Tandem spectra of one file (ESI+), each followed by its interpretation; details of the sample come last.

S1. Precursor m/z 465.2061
71.0496 5 C4H7O+
85.0287 6 C4H5O2+
98.0602 34 C5H8NO+
116.0704 12 C5H10NO2+
118.0863 6 C5H12NO2+
188.0918 4 C8H14NO4+
192.0463 7
201.0517 7
218.0807 9 C12H12NO3+
235.1069 21 C12H15N2O3+
236.1480 9 C10H22NO5+
238.1068 5 C12H16NO4+
250.1067 10 C13H16NO4+
285.1438 8 C13H21N2O5+
303.1540 100 C13H23N2O6+
304.1579 6
465.2082 6 C19H33N2O11+ (precursor)
ID: Tentatively COC1=C(NC(CCC(N)=O)COC2OC(CO)C(O)C(O)C2O)CC(O)(CO)CC1=O or a related isomer (C19H32N2O11, [M+H]+). Estimated probability 0.51. RT = 1.5 min.
Ranked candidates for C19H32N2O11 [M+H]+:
COC1=C(NC(CCC(N)=O)COC2OC(CO)C(O)C(O)C2O)CC(O)(CO)CC1=O, p=26%
COC1=C(NC(CCC(N)=O)COC2C(CO)OC(O)C(O)C2O)CC(O)(CO)CC1=O, p=13%
none of these, p=61%

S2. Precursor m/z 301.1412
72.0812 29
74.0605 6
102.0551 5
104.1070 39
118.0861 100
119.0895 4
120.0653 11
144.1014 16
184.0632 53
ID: Tentative composition C16H22NaO4+. This scan alone may not settle the call. Much of the strong signal is not assigned to this ion. RT = 1.5 min

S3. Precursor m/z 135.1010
57.0341 50 C3H5O+ loss of C3H10O2
59.0497 6 C3H7O+ loss of C3H8O2
69.0340 100 C4H5O+ loss of C2H10O2
71.0133 4
71.0496 13 C4H7O+ loss of C2H8O2
73.0289 13 C3H5O2+ loss of C3H10O
73.0653 85 C4H9O+ from *CCOCC
74.0240 5
89.0600 21 C4H9O2+ loss of C2H6O
91.0545 14
99.0442 16
107.0493 10
117.0547 10
119.0492 10
ID: Likely 2-(2-Ethoxyethoxy)ethanol, CCOCCOCCO (C6H14O3, [M+H]+). Estimated probability 0.75. RT = 1.8 min.
Ranked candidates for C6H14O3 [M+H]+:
2-(2-Ethoxyethoxy)ethanol, CCOCCOCCO, p=75%
none of these, p=25%

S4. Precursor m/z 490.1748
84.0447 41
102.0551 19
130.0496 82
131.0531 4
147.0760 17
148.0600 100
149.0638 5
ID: Probably not a sample metabolite as such: magnesium adduct ion, MgC17H30N4O11+. Estimated probability 0.56. RT = 1.4 min

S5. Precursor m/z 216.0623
55.0548 4 C4H7+
62.0607 6 C2H8NO+
69.0703 5 C5H9+
70.0656 26 C4H8N+
72.0812 77 C4H10N+
86.0968 5 C5H12N+
98.9843 5 H4O4P+
111.1168 4
116.0705 100 C5H10NO2+ loss of H5O4P
117.0737 6
127.1116 5
144.1017 15
155.0697 5
169.0603 10
173.0802 7
ID: Likely glycerol-3-phosphoethanolamine, NCCOP(=O)(O)OCC(O)CO (C5H14NO6P, [M+H]+). Estimated probability 0.83. RT = 1.7 min.
Ranked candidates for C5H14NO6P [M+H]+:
glycerol-3-phosphoethanolamine, NCCOP(=O)(O)OCC(O)CO, p=83%
none of these, p=17%

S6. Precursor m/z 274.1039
104.1068 7 C5H14NO+
118.0862 23 C5H12NO2+
156.0415 17 C8H7NNaO+
184.0634 46
187.0362 100 C9H8NaO3+ loss of C4H9NO
228.0799 10
265.0761 5
274.1042 46 C13H17NNaO4+ (precursor)
ID: Tentative composition C13H17NNaO4+. This scan alone may not settle the call. Estimated probability 0.75. RT = 1.6 min.
Ranked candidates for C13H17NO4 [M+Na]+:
2-hydroxy-3-methoxy-5-(morpholin-4-ylmethyl)benzaldehyde, COc1cc(CN2CCOCC2)cc(C=O)c1O, p=14%
methyl 2-hydroxy-5-(morpholin-4-ylmethyl)benzoate, COC(=O)c1cc(CN2CCOCC2)ccc1O, p=3%
none of these, p=83%

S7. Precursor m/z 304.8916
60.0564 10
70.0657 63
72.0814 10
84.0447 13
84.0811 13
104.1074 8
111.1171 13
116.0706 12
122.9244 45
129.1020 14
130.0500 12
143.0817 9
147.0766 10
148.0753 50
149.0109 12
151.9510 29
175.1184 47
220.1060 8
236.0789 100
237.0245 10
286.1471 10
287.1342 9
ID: Reads as inorganic or metal-containing ion. This scan alone may not settle the call. Estimated probability 0.78. RT = 1.4 min

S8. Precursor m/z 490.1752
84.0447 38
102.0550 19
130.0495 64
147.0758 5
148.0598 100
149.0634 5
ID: Probably not a sample metabolite as such: magnesium adduct ion, MgC17H30N4O11+. Estimated probability 0.56. RT = 1.8 min

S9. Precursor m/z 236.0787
86.0965 6 C5H12N+
104.1071 46 C5H14NO+
122.9243 6
149.0108 58 C5H6KN2O+ loss of C4H9NO
162.0424 72 C6H9KN3+ loss of C3H6O2
162.1119 31
175.1184 5
177.0660 14
192.0896 11 C8H15KN3+ loss of CO2
198.1221 4
204.1220 19
236.0789 100 C9H15KN3O2+ (precursor)
ID: Tentatively Hercynine, C[N+](C)(C)C(Cc1cnc[nH]1)C(=O)[O-] (C9H15N3O2, [M+K]+). Another ion of the same compound would help confirm this. Estimated probability 0.62. RT = 1.4 min

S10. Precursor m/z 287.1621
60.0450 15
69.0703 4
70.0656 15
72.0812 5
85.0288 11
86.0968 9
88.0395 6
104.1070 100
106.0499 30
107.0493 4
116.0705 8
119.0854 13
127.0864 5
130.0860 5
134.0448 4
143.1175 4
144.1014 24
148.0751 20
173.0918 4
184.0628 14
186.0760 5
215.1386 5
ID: Low-mass fragments fit 127.0864 C6H11N2O+, 119.0854 C9H11+, 104.1070 C5H14NO+, 88.0395 C3H6NO2+, 86.0968 C5H12N+, 85.0288 C4H5O2+, 70.0656 C4H8N+, 60.0450 C2H6NO+. Commonly read as 104.1070 (choline), 70.0656 (proline immonium), though other structures fit. No confident formula. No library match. RT = 1.7 min

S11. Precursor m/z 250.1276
72.0812 6 C4H10N+
84.0447 11 C4H6NO+
98.0602 5 C5H8NO+
126.0547 26 C6H8NO2+
136.0613 18
138.0545 100 C7H8NO2+
139.0581 5
144.0651 19 C6H10NO3+
168.0649 9 C8H10NO3+ loss of C2H10O3
186.0755 9 C8H12NO4+ loss of C2H8O2
204.0858 4 C8H14NO5+ loss of C2H6O
ID: Tentatively CCOC1OC(CO)C(O)C(O)C1NC(C)=O (C10H19NO6, [M+H]+). Likely class: Organooxygen compounds. Estimated probability 0.64. RT = 1.6 min.
Ranked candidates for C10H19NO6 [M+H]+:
CCOC1OC(CO)C(O)C(O)C1NC(C)=O, p=64%
none of these, p=36%

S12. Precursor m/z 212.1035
60.0814 13 C3H10N+ protonated trimethylamine
70.0655 5 C4H8N+
86.0967 52 C5H12N+
96.0446 5 C5H6NO+
124.9995 58 C2H6O4P+ loss of C5H13N
153.0305 23 C4H10O4P+ from *CCOP(=O)(O)OCC
184.0726 20 C5H15NO4P+ phosphocholine head group
212.1042 100 C7H19NO4P+ (precursor)
ID: Likely 2-[ethoxy(hydroxy)phosphoryl]oxyethyl-trimethylazanium, CCOP(=O)(O)OCC[N+](C)(C)C (C7H19NO4P, [M]+). Estimated probability 0.78. RT = 1.6 min.
Ranked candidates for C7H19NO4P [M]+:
2-[ethoxy(hydroxy)phosphoryl]oxyethyl-trimethylazanium, CCOP(=O)(O)OCC[N+](C)(C)C, p=78%
none of these, p=22%

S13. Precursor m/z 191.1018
62.0606 81 C2H8NO+
84.0447 48 C4H6NO+
127.0867 7 C6H11N2O+ loss of CH2O2 + H2O
128.0703 59 C6H10NO2+ loss of CH5NO2
130.0496 33 C5H8NO3+ loss of C2H7NO
173.0915 20 C7H13N2O3+ loss of H2O
174.0755 100 C7H12NO4+ loss of NH3
191.1019 17 C7H15N2O4+ (precursor)
ID: Tentatively n5-(2-hydroxyethyl)-l-glutamine, NC(CCC(=O)NCCO)C(=O)O (C7H14N2O4, [M+H]+). Likely class: Carboxylic acids and derivatives. Estimated probability 0.65. RT = 1.8 min.
Ranked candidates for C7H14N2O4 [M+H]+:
n5-(2-hydroxyethyl)-l-glutamine, NC(CCC(=O)NCCO)C(=O)O, p=65%
2-amino-5-(2-aminoethoxy)-5-oxopentanoic acid, NCCOC(=O)CCC(N)C(=O)O, p=12%
none of these, p=23%

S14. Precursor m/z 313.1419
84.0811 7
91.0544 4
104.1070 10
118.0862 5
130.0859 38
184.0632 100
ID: The ion is C19H21O4+. This scan alone may not settle the call. Much of the strong signal is not assigned to this ion. RT = 1.5 min

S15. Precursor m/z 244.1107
60.0814 19 C3H10N+ protonated trimethylamine
70.0657 12 C4H8N+
112.0505 88 C4H6N3O+
126.0245 5
141.0477 100 C6H9N2S+
200.1211 39 C9H18N3S+ loss of CO2
ID: Likely S-methyl-ergothioneine, CSc1ncc(CC(C(=O)[O-])[N+](C)(C)C)[nH]1 (C10H17N3O2S, [M+H]+). Estimated probability 0.71. RT = 1.4 min.
Ranked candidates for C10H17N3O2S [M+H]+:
S-methyl-ergothioneine, CSc1ncc(CC(C(=O)[O-])[N+](C)(C)C)[nH]1, p=71%
none of these, p=29%

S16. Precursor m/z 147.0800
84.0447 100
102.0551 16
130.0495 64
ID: No confident formula. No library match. RT = 1.8 min

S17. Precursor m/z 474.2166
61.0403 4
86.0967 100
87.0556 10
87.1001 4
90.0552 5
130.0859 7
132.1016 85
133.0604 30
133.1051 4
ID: Low-mass fragments fit 132.1016 C6H14NO2+, 130.0859 C6H12NO2+, 90.0552 C3H8NO2+, 87.0556 C3H7N2O+, 86.0967 C5H12N+. Commonly read as 86.0967 (leucine or isoleucine immonium), though other structures fit. No confident formula. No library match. RT = 1.8 min

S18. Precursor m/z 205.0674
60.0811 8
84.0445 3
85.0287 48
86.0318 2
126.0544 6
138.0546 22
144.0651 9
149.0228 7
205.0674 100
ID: Likely Mannitol, OCC(O)C(O)C(O)C(O)CO or a close isomer (C6H14O6, [M+Na]+). RT = 1.8 min

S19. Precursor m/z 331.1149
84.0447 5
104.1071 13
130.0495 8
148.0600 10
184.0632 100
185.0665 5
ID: Low-mass fragments fit 130.0495 C5H8NO3+, 104.1071 C5H14NO+. No confident formula. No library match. RT = 1.5 min

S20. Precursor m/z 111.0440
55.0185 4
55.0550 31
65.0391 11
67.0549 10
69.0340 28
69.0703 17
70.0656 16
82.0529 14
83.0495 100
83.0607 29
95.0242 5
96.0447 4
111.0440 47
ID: Precursor loses CO to 83.0495, C2H2O to 69.0340, CH2O2 to 65.0391. Low-mass fragments fit 83.0495 C5H7O+, 69.0340 C4H5O+, 67.0549 C5H7+, 65.0391 C5H5+. No confident formula. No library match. RT = 1.5 min

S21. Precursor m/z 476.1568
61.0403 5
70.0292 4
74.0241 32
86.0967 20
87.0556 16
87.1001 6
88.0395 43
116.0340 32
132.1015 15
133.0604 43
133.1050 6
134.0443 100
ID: Low-mass fragments fit 116.0340 C4H6NO3+, 88.0395 C3H6NO2+, 87.0556 C3H7N2O+, 86.0967 C5H12N+, 74.0241 C2H4NO2+. Commonly read as 86.0967 (leucine or isoleucine immonium), though other structures fit. No confident formula. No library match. RT = 1.7 min

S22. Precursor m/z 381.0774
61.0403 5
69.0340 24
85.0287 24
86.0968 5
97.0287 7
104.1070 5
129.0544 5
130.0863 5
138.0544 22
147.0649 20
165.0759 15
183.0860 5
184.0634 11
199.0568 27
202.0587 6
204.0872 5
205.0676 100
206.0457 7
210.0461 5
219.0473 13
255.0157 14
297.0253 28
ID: Low-mass fragments fit 97.0287 C5H5O2+, 85.0287 C4H5O2+, 69.0340 C4H5O+. No confident formula. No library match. RT = 1.7 min

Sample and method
Listed for the study as a whole: Bacteria, Fungi
Instrument: Q Exactive Plus
Preparation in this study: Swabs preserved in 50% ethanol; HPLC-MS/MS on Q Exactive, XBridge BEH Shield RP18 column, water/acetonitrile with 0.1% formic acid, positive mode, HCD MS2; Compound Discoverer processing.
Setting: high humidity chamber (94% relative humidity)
Material: building material coupon swab
Study: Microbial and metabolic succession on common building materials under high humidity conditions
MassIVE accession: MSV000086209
